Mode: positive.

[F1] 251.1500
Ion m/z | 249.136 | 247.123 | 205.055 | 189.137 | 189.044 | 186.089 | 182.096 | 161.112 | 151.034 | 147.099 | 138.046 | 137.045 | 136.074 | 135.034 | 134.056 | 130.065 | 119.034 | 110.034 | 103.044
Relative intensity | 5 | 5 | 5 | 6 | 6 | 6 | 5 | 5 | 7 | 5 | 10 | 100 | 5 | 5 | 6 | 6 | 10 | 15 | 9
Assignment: Fragments with one fitting formula: 137.045 C5H5N4O+, 130.065 C9H8N+, 119.034 C4H7O4+. tR 3.1 min.

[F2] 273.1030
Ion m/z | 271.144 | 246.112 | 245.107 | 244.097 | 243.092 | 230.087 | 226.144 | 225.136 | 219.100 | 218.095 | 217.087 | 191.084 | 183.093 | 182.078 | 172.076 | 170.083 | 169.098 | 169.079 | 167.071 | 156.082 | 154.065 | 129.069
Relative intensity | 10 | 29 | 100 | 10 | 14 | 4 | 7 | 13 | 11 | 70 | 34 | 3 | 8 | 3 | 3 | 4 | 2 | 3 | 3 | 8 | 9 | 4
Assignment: Precursor loses CH2O to 243.092. Fragments with one fitting formula: 154.065 C11H8N+. tR 3.6 min.

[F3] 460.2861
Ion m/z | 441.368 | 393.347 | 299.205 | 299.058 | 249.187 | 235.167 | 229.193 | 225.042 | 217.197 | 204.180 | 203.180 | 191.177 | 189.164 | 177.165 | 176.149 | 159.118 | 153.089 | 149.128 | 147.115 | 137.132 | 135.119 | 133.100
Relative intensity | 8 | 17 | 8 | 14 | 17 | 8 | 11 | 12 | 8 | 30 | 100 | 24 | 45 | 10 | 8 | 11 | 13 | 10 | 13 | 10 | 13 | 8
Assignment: Fragments with one fitting formula: 149.128 C6H17N2O2+, 137.132 C10H17+. tR 7.6 min.

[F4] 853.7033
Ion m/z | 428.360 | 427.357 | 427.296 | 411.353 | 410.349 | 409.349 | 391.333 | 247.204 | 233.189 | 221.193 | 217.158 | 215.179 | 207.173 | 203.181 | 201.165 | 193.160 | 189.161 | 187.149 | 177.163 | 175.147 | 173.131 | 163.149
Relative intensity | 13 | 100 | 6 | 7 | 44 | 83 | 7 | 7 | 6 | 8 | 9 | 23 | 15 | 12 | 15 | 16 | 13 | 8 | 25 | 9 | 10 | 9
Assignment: Ion formula C58H93O4+; adduct and structure open. tR 8.2 min.

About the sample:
Sample origin: Mus musculus
Mass spectrometer: impact
Study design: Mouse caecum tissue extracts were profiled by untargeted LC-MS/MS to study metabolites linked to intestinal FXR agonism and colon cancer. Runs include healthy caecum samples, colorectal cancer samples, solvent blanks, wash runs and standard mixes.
Material: caecum tissue
Extract: methanol-water (1:1)
Method: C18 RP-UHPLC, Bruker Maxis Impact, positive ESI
Health: healthy
Dataset: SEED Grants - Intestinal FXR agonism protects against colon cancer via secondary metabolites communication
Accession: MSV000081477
